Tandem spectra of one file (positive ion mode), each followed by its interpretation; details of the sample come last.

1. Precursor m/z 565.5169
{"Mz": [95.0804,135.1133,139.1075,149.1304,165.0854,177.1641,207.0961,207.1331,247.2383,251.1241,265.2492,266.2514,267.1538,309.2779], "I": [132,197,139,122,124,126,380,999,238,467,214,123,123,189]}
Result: Tentative composition C36H69O4+. A better scan would help confirm this. Some main peaks are unassigned, so the spectrum may be mixed. Elutes at 9.0 min.

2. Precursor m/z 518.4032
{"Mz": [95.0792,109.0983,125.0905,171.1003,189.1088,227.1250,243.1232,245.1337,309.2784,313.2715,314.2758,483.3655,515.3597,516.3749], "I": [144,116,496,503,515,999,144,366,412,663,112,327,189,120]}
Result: Tentative composition C28H56NO7+. Some main peaks are unassigned, so the spectrum may be mixed. Elutes at 9.0 min.

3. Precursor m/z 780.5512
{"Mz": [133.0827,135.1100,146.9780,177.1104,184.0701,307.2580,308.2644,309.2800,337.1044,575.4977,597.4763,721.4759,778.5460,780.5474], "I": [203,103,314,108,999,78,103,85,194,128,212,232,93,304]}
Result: Ion formula C44H79NO8P+; adduct and structure open. Elutes at 9.1 min.

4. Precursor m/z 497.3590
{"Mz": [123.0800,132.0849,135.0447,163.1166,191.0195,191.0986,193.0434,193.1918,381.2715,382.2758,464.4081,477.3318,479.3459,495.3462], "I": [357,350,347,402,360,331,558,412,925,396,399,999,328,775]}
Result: Fragments with one fitting formula: 123.0800 C8H11O+. Elutes at 9.1 min.

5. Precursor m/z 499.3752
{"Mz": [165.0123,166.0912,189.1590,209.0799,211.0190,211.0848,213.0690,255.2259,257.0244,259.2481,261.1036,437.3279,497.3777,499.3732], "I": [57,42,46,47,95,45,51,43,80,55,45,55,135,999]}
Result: Tentative composition C30H52NaO4+. A better scan would help confirm this. Elutes at 9.1 min.

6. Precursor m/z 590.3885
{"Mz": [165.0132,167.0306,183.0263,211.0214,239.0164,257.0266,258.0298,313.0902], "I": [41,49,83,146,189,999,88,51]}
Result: Tentative composition C30H56NO10+. Elutes at 9.1 min.

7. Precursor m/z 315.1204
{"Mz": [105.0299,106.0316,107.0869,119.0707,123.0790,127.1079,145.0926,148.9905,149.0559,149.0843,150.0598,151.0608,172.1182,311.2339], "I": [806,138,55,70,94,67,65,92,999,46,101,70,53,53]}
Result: Ion formula C18H19O5+; adduct and structure open. A better scan would help confirm this. Some main peaks are unassigned, so the spectrum may be mixed. Elutes at 9.2 min.

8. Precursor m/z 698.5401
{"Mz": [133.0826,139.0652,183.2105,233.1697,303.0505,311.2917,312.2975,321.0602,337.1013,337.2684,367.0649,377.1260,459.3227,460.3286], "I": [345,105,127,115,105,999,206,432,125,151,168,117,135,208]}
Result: Tentative composition C36H76NO11+. A better scan would help confirm this. Elutes at 9.4 min.

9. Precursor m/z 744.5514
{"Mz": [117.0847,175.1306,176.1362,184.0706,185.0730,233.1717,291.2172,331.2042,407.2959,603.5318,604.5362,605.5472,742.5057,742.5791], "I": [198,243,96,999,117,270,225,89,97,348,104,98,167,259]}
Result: Tentative composition C41H79NO8P+. Elutes at 9.4 min.

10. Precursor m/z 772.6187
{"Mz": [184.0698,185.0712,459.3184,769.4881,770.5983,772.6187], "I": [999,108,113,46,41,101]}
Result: Tentative composition C44H87NO7P+. Elutes at 9.4 min.

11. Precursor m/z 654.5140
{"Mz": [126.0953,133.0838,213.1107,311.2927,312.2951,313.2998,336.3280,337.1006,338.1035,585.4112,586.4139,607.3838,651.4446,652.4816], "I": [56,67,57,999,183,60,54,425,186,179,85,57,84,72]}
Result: Likely formula C34H68O10 ([M+NH4]+, ion C34H72NO10+). (p = 0.75). Elutes at 9.4 min.
Possible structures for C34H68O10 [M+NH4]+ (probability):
  CCCCCCCCCCCCCCCCCC(=O)OCCOCCOCCOCCOCCOCCOCCOCCO: 38%
  CC(C)CCCCCCCCCCCCCCC(=O)OCCOCCOCCOCCOCCOCCOCCOCCO: 5%
  not listed: 57%
Peak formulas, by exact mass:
  213.1107 = C11H17O4+
  311.2927 = C20H39O2+

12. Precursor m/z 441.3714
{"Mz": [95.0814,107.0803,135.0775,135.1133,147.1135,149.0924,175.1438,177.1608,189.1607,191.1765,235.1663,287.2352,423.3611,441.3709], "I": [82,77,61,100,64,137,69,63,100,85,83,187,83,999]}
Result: Ion formula C30H49O2+; adduct and structure open. A better scan would help confirm this. Elutes at 9.4 min.

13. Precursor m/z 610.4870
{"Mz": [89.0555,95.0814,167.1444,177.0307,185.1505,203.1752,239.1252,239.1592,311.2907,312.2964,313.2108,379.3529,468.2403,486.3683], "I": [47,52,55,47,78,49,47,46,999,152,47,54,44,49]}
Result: Ion formula C32H68NO9+; adduct and structure open. A better scan would help confirm this. Some main peaks are unassigned, so the spectrum may be mixed. Elutes at 9.4 min.

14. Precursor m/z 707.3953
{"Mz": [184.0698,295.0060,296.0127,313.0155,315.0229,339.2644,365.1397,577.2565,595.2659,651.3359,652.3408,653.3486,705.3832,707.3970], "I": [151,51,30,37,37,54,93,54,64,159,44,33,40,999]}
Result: Unassigned. Elutes at 9.5 min.

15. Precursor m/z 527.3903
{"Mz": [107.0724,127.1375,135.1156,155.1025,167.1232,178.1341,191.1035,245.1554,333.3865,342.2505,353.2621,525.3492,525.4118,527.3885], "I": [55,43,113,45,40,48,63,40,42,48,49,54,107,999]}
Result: Ion formula C28H56NaO7+; adduct and structure open. Another ion of the same compound would help confirm this. Elutes at 9.5 min.

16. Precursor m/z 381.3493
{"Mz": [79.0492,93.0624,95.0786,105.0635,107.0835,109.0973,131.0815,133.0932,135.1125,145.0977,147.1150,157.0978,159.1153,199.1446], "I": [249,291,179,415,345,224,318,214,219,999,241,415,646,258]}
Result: Tentative composition C28H45+. A better scan would help confirm this. Some main peaks are unassigned, so the spectrum may be mixed. Elutes at 9.5 min.

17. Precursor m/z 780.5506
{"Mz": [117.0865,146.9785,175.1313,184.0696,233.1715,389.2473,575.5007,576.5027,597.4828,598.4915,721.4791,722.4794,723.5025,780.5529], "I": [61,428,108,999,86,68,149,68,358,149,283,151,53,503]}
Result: Ion formula C44H79NO8P+; adduct and structure open. A better scan would help confirm this. Elutes at 9.6 min.

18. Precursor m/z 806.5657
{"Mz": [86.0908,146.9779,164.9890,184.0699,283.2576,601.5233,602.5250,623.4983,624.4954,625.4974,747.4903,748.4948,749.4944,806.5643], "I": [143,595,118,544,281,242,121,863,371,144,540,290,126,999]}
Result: Likely the lipid PC 38:6 (C46H80NO8P, [M+H]+). Elutes at 9.6 min.

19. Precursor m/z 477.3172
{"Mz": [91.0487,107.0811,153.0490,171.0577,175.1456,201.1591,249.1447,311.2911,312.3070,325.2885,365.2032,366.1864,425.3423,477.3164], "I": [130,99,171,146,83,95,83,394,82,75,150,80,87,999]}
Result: Tentative composition C26H46NaO6+. A better scan would help confirm this. Elutes at 9.6 min.

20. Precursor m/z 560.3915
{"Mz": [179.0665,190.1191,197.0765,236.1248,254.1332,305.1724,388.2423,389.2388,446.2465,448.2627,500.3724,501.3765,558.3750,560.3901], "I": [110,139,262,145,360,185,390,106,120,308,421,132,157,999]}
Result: Neutral losses: C2H4O2 to 500.3724. Elutes at 9.6 min.

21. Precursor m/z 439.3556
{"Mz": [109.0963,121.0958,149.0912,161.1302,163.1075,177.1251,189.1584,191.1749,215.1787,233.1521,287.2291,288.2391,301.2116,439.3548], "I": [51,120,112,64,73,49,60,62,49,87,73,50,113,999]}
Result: Tentative composition C30H47O2+. Elutes at 9.6 min.

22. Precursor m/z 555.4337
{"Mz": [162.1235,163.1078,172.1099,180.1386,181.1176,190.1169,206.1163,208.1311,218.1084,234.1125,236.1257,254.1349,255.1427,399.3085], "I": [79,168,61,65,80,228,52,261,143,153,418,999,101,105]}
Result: Tentative composition C31H59N2O6+. Another ion of the same compound would help confirm this. Elutes at 9.6 min.

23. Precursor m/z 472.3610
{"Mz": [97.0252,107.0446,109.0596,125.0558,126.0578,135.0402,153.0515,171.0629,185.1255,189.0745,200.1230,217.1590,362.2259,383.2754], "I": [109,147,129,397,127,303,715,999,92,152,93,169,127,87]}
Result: Ion formula C26H50NO6+; adduct and structure open. A better scan would help confirm this. Some main peaks are unassigned, so the spectrum may be mixed. Elutes at 9.6 min.

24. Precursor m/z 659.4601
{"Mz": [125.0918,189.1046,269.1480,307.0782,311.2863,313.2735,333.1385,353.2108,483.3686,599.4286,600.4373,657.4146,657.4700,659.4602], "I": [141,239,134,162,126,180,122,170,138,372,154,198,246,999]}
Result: Tentative composition C36H64N2NaO7+. The call may need more than this one scan. (p = 0.53). Elutes at 9.6 min.
Peak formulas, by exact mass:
  269.1480 = C13H21N2O4+
  307.0782 = C13H16NaO7+
  313.2735 = C19H37O3+
  353.2108 = C23H29O3+
  483.3686 = C28H51O6+
  599.4286 = C35H60NaO6+
  600.4373 = C35H61NaO6+•
  659.4602 = precursor

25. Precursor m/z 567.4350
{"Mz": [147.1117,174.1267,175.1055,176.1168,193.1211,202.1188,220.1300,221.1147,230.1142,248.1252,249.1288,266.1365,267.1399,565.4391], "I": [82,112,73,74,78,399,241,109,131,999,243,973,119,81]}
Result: Fragments with one fitting formula: 174.1267 C12H16N+, 147.1117 C6H15N2O2+. Elutes at 9.8 min.

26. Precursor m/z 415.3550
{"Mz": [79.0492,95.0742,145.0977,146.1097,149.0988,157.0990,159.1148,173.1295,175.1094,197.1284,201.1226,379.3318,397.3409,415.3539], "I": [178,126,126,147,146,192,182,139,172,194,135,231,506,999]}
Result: Ion formula C28H47O2+; adduct and structure open. Some main peaks are unassigned, so the spectrum may be mixed. Elutes at 9.8 min.

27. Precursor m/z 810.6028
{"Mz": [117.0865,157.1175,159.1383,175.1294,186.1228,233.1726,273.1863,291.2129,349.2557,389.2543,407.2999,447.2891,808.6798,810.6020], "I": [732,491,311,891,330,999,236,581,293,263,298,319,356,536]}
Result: Tentative composition C46H85NO8P+. A better scan would help confirm this. Elutes at 9.8 min.

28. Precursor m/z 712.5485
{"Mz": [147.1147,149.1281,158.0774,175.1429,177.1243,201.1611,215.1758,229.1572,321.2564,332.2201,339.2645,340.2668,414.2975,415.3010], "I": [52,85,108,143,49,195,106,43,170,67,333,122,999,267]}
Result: Tentative composition C44H74NO6+. A better scan would help confirm this. Elutes at 9.9 min.

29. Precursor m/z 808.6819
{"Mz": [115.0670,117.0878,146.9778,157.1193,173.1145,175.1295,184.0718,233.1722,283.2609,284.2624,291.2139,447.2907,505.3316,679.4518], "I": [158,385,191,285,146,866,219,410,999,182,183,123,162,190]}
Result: Tentative composition C45H94NO10+. A better scan would help confirm this. Some main peaks are unassigned, so the spectrum may be mixed. Elutes at 9.9 min.

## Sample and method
Species: Homo sapiens
Acquired on: maXis
Study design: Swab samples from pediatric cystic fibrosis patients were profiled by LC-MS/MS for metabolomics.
Clinical group: pediatric cystic fibrosis
Method: maXis LC-MS/MS
Title: Pediatric CF samples
